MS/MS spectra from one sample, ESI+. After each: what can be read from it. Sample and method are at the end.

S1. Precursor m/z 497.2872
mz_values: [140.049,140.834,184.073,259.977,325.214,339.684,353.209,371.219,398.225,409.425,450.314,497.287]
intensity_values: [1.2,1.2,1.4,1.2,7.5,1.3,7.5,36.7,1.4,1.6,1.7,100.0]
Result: Fragment formulas: 371.219 C21H32NaO4+, 353.209 C21H30NaO3+. C28H42NaO6+; most likely C28H42O6 as [M+Na]+. No structure assigned. Likely class: Prenol lipids. It comes off at 1020 s.

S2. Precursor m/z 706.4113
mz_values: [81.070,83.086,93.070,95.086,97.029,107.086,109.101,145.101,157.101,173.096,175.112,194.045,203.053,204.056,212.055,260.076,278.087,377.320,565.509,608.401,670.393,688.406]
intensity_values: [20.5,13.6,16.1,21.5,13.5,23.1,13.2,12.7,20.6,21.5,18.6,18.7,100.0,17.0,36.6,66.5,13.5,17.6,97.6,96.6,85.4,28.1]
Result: Fragments with one fitting formula: 157.101 C12H13+, 107.086 C8H11+, 95.086 C7H11+, 93.070 C7H9+, 81.070 C6H9+. It comes off at 1023 s.

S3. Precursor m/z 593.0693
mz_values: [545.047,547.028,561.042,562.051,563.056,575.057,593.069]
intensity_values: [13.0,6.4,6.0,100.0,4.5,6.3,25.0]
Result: Ion formula probably C30H18NaO12+. It comes off at 1004 s.

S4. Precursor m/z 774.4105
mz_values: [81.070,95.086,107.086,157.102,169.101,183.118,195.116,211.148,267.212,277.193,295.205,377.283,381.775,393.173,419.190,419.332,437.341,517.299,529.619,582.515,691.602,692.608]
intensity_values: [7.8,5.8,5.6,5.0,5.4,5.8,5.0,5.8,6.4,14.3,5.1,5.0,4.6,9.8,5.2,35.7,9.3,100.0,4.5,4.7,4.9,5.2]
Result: Fragments with one fitting formula: 169.101 C13H13+, 107.086 C8H11+, 95.086 C7H11+, 81.070 C6H9+. It comes off at 1016 s.

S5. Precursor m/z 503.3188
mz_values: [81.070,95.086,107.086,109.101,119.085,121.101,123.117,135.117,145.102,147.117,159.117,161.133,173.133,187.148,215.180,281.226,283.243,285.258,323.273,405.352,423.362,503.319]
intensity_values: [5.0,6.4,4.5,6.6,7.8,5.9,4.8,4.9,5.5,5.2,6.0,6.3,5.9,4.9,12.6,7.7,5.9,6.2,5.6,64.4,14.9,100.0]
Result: Ranked ion formulas (unconfirmed): C30H47O4S+, score 0.37. Losses from the precursor: SO3 to 423.362. Fragments with one fitting formula: 161.133 C12H17+, 159.117 C12H15+, 119.085 C9H11+, 109.101 C8H13+, 95.086 C7H11+. It comes off at 1025 s.

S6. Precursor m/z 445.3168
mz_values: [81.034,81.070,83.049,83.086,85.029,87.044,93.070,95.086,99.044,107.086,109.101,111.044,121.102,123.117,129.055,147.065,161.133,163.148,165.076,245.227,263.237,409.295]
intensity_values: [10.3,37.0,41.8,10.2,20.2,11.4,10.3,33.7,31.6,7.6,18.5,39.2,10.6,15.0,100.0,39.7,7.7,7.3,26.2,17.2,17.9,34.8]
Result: A weak lead: FA 18:2 ester of mannitol, C24H44O7, [M+H]+. It comes off at 1011 s.

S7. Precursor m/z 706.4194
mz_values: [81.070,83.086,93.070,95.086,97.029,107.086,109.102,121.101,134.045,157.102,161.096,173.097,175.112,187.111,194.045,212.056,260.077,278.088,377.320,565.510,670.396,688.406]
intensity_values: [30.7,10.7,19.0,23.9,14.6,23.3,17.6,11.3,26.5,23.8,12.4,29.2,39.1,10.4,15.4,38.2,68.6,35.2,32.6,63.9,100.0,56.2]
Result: Main product ions: 688.406 C38H58NO10+, 670.396 C38H56NO9+, 260.077 C10H14NO7+. Ion formula probably C38H60NO11+. It comes off at 1015 s.

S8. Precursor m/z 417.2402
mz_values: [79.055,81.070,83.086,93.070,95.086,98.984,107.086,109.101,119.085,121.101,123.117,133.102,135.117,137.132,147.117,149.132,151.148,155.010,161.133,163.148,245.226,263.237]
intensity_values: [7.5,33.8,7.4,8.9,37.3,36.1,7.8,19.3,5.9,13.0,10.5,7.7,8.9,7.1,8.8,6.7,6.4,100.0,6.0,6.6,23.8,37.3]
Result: Assigned ions: 155.010 C3H8O5P+, 95.086 C7H11+. Ion formula probably C21H38O6P+. It comes off at 1008 s.
Structure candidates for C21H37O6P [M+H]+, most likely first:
  43% CPA(18:2(9Z,12Z)/0:0), CCCCCC=CCC=CCCCCCCCC(=O)OCC1COP(=O)(O)O1
  57% none of these

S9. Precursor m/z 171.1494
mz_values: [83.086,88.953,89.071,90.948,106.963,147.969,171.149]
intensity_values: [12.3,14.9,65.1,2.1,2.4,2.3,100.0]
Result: Assigned ions: 89.071 C3H9N2O+, 83.086 C6H11+. C9H19N2O+; most likely C9H18N2O as [M+H]+. No structure assigned. It comes off at 1013 s.

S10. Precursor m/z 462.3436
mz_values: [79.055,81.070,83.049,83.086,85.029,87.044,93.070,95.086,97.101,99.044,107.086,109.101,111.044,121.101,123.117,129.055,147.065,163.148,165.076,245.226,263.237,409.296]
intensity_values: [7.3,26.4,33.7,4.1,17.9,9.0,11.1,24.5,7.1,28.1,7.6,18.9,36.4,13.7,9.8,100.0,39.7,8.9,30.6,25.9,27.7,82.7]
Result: Ion formula probably C24H48NO7+. This ion alone may not settle the call. It comes off at 1011 s.

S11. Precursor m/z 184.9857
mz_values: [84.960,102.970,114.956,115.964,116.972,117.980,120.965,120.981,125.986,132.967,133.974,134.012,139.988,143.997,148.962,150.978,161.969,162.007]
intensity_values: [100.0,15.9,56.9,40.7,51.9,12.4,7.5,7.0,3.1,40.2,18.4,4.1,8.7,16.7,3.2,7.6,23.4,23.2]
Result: Likely inorganic or metal-containing ion. It comes off at 1000 s.

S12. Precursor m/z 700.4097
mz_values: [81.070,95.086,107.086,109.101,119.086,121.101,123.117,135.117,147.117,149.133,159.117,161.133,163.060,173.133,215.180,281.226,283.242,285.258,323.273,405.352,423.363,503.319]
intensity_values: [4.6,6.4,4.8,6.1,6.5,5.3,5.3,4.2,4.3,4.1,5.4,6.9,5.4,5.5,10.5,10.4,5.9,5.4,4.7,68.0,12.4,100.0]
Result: Fragments with one fitting formula: 173.133 C13H17+, 161.133 C12H17+, 119.086 C9H11+, 109.101 C8H13+, 95.086 C7H11+. It comes off at 1026 s.

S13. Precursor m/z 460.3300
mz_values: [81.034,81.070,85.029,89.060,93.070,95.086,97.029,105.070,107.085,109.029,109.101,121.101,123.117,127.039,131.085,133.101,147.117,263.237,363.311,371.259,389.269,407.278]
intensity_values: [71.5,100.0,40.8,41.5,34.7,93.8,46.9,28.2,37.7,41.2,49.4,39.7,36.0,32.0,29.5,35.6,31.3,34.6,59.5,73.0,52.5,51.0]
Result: Peaks explained: 371.259 C24H35O3+, 95.086 C7H11+, 81.070 C6H9+. A weak lead: FA 18:2 ester of glucose, C24H42O7, [M+NH4]+. It comes off at 1013 s.

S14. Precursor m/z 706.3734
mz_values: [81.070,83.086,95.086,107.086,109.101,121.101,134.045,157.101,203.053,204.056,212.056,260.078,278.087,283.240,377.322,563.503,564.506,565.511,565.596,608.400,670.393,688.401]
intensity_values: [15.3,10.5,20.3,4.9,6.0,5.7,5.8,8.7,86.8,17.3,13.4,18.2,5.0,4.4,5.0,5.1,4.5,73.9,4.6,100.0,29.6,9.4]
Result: Fragments with one fitting formula: 157.101 C12H13+, 109.101 C8H13+, 95.086 C7H11+, 83.086 C6H11+, 81.070 C6H9+. It comes off at 1026 s.

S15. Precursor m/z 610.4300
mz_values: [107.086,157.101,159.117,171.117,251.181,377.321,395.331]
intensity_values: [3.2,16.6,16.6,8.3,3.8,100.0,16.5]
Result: Fragments: 171.117 C13H15+, 159.117 C12H15+, 157.101 C12H13+. C34H60NO8+; most likely C34H56O8 as [M+NH4]+. No structure assigned. Much of the strong signal is not assigned to this ion. It comes off at 1008 s.

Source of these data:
Source: Fusarium culmorum
Acquired on: Q-Exactive
Preparation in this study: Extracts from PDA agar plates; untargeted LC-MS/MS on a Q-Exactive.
Treatment: monoculture
Medium: PDA agar
Data set: Fusarium - Serratia Interaction
